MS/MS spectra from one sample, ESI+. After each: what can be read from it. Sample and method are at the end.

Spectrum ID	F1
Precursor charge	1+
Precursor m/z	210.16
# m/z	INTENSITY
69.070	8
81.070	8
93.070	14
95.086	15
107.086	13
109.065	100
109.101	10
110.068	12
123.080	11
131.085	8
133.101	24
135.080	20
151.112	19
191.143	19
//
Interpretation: By mass alone: 109.101 C8H13+, 107.086 C8H11+, 95.086 C7H11+, 93.070 C7H9+, 81.070 C6H9+, 69.070 C5H9+. RT = 179 s

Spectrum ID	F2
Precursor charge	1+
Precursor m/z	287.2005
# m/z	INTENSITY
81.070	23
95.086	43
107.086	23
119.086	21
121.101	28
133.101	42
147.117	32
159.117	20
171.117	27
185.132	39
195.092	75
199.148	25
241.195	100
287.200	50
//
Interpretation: By mass alone: 171.117 C13H15+, 119.086 C9H11+, 107.086 C8H11+, 95.086 C7H11+, 81.070 C6H9+. RT = 180 s

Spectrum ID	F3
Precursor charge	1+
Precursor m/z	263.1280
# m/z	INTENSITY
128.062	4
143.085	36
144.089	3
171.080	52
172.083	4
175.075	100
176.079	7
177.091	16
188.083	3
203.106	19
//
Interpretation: By mass alone: 143.085 C11H11+. RT = 181 s

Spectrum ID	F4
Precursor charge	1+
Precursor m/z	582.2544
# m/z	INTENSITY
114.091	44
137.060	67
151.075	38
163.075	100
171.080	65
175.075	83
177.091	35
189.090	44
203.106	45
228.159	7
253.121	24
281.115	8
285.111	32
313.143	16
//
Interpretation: Unassigned. RT = 182 s

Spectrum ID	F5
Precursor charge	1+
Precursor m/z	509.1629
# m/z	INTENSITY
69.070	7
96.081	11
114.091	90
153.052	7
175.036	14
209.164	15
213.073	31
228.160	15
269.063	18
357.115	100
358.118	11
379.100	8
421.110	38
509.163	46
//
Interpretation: By mass alone: 96.081 C6H10N+, 69.070 C5H9+. RT = 182 s

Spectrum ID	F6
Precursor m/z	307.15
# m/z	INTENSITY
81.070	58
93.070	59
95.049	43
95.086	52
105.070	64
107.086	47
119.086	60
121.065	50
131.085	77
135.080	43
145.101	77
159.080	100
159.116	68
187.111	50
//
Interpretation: By mass alone: 119.086 C9H11+, 107.086 C8H11+, 105.070 C8H9+, 95.086 C7H11+, 93.070 C7H9+, 81.070 C6H9+. RT = 184 s

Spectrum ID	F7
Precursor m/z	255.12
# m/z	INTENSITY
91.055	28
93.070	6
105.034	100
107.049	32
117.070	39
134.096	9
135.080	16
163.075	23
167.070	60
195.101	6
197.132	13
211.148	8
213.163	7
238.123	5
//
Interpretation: By mass alone: 134.096 C9H12N+, 117.070 C9H9+, 93.070 C7H9+, 91.055 C7H7+. RT = 192 s

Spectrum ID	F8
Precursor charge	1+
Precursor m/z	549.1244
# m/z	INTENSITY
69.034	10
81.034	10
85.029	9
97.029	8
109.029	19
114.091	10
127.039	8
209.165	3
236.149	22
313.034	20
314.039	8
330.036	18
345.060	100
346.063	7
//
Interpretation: By mass alone: 85.029 C4H5O2+, 81.034 C5H5O+, 69.034 C4H5O+. RT = 194 s

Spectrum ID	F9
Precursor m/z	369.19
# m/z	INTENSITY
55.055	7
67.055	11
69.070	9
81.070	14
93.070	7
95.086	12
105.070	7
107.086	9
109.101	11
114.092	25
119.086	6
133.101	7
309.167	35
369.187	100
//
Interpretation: By mass alone: 119.086 C9H11+, 109.101 C8H13+, 107.086 C8H11+, 105.070 C8H9+, 95.086 C7H11+, 93.070 C7H9+, 81.070 C6H9+, 69.070 C5H9+, 67.055 C5H7+, 55.055 C4H7+. RT = 194 s

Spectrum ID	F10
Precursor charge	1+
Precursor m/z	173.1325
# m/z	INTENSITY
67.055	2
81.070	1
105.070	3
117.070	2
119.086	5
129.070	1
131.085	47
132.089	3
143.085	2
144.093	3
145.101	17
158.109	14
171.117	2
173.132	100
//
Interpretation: By mass alone: 119.086 C9H11+, 105.070 C8H9+. RT = 195 s

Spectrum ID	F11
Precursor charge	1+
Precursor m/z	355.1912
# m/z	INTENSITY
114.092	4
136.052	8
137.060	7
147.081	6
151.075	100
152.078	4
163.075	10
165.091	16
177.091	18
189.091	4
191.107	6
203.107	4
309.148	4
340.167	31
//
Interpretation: No confident match or formula. RT = 198 s

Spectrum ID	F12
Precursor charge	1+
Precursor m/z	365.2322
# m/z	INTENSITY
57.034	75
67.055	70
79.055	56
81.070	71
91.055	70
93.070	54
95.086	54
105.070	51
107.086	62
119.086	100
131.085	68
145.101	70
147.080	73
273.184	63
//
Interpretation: By mass alone: 119.086 C9H11+, 107.086 C8H11+, 105.070 C8H9+, 95.086 C7H11+, 93.070 C7H9+, 91.055 C7H7+, 81.070 C6H9+, 79.055 C6H7+, 67.055 C5H7+, 57.034 C3H5O+. RT = 199 s

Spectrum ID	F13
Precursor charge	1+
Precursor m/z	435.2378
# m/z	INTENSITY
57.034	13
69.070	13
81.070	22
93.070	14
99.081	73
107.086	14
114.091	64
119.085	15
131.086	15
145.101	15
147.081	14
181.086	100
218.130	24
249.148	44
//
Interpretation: By mass alone: 119.085 C9H11+, 107.086 C8H11+, 93.070 C7H9+, 81.070 C6H9+, 69.070 C5H9+, 57.034 C3H5O+. RT = 199 s

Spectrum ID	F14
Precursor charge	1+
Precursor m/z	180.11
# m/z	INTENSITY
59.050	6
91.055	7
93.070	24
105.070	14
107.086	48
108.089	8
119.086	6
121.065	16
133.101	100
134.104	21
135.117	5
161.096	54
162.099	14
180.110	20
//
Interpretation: Composition C11H15O2+; not identified further. The selected precursor is its M+1 isotope peak. (p = 0.98). RT = 203 s

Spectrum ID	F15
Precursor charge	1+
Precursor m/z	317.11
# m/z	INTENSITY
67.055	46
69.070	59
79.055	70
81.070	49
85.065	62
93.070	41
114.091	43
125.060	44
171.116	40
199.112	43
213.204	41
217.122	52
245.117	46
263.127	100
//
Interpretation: By mass alone: 93.070 C7H9+, 85.065 C5H9O+, 81.070 C6H9+, 79.055 C6H7+, 69.070 C5H9+, 67.055 C5H7+. RT = 208 s

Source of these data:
Sample origin: Euphorbiaceae
Acquired on: Q-Exactive Plus
Preparation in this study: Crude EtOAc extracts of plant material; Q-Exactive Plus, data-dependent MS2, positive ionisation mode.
Setting: New Caledonia
Material: plant crude extract
Method: Q-Exactive Plus, ddMS2, positive mode
Extract: ethyl acetate
Study: New Caledonian Euphorbiaceae part1
